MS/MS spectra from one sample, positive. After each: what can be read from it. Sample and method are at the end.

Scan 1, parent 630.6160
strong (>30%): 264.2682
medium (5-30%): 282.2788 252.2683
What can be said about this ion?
A weak lead: Cer 42:2;O2, C42H81NO3, [M+H-H2O]+. Observed at 24.2 min.
Peak formulas, by exact mass: 282.2788 C18H36NO+; 264.2682 C18H34N+; 252.2683 C17H34N+

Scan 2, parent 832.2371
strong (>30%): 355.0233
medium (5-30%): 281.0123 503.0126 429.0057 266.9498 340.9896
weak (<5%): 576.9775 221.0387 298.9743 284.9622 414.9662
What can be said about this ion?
Likely siloxane background ion. A better scan would help confirm this. Observed at 23.2 min.

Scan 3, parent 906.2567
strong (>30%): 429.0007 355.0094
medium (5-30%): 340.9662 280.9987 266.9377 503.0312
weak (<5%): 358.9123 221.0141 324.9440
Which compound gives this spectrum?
Likely siloxane background ion. A better scan would help confirm this. Observed at 23.8 min.

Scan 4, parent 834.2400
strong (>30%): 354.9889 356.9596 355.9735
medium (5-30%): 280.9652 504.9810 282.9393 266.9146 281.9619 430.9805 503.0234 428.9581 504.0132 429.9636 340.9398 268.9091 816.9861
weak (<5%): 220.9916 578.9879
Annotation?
Likely siloxane background ion. A better scan would help confirm this. Observed at 23.2 min.

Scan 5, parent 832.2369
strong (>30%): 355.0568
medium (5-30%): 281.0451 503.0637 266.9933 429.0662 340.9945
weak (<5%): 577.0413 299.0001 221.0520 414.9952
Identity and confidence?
Likely siloxane background ion. A better scan would help confirm this. Observed at 23.4 min.

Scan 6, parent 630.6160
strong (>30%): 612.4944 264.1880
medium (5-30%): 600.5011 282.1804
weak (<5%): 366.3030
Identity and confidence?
The ion is C42H80NO2+. A better scan would help confirm this. Much of the strong signal is not assigned to this ion. Observed at 24.2 min.

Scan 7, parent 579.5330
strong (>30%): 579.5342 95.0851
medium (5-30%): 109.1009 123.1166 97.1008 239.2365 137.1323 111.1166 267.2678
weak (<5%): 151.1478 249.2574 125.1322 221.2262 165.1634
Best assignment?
Tentative composition C37H71O4+. Observed at 24.0 min.
Peak formulas, by exact mass: 579.5342 C37H71O4+ precursor; 267.2678 C18H35O+; 249.2574 C18H33+; 239.2365 C16H31O+; 221.2262 C16H29+; 165.1634 C12H21+; 151.1478 C11H19+; 137.1323 C10H17+; 125.1322 C9H17+; 123.1166 C9H15+; 111.1166 C8H15+; 109.1009 C8H13+; 97.1008 C7H13+; 95.0851 C7H11+

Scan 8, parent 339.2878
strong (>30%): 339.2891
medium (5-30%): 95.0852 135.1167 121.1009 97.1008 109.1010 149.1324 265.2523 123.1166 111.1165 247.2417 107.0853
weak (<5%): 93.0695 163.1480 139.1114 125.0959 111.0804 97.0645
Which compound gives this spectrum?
Likely formula C21H40O4 ([M+H-H2O]+, ion C21H39O3+). Observed at 23.2 min.
Peak formulas, by exact mass: 339.2891 C21H39O3+ precursor; 265.2523 C18H33O+ (C3H6O2 lost); 247.2417 C18H31+ (C3H8O3 lost); 163.1480 C12H19+; 149.1324 C11H17+; 139.1114 C9H15O+; 135.1167 C10H15+; 125.0959 C8H13O+; 123.1166 C9H15+; 121.1009 C9H13+; 111.1165 C8H15+; 111.0804 C7H11O+; 109.1010 C8H13+; 107.0853 C8H11+; 97.1008 C7H13+; 97.0645 C6H9O+; 95.0852 C7H11+; 93.0695 C7H9+

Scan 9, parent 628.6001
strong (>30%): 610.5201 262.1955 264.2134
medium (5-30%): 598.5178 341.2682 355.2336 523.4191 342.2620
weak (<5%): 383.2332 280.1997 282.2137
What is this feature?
The ion is C42H78NO2+. A better scan would help confirm this. Much of the strong signal is not assigned to this ion. Observed at 23.5 min.

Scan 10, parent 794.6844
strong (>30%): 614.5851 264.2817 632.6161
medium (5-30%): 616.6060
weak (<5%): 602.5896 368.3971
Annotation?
Likely formula C48H93NO8 ([M+H-H2O]+, ion C48H92NO7+). Likely class: Sphingolipids. A better scan would help confirm this. Observed at 24.2 min.
Peak formulas, by exact mass: 614.5851 C41H76NO2+; 602.5896 C40H76NO2+

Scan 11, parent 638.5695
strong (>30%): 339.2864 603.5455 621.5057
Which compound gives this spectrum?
Tentative composition C39H76NO5+. Much of the strong signal is not assigned to this ion. Observed at 23.1 min.

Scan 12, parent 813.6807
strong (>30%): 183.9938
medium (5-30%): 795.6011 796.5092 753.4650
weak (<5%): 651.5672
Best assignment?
Tentative composition C47H94N2O6P+. A better scan would help confirm this. Observed at 23.6 min.

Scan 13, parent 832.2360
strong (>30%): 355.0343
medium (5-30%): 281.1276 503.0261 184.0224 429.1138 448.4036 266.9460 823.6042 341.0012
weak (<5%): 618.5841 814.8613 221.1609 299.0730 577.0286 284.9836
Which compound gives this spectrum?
Likely siloxane background ion. A better scan would help confirm this. Observed at 23.6 min.

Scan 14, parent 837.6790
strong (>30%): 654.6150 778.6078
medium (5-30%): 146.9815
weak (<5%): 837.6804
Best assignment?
Probably SM 42:1;O2, C47H95N2O6P, as [M+Na]+. Observed at 24.1 min.
Peak formulas, by exact mass: 837.6804 C47H95N2NaO6P+ precursor; 778.6078 C44H86NNaO6P+ (C3H9N lost); 146.9815 C2H5NaO4P+

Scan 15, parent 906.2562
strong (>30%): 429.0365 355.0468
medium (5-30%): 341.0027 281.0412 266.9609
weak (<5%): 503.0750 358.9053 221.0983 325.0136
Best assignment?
Likely siloxane background ion. A better scan would help confirm this. Observed at 24.1 min.

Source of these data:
MS platform: LTQ Velos ETD
Study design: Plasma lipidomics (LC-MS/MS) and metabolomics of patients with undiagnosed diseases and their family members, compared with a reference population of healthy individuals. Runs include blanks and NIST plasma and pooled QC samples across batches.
Method: LC-MS/MS lipidomics, positive mode
Run type: pooled QC
Study: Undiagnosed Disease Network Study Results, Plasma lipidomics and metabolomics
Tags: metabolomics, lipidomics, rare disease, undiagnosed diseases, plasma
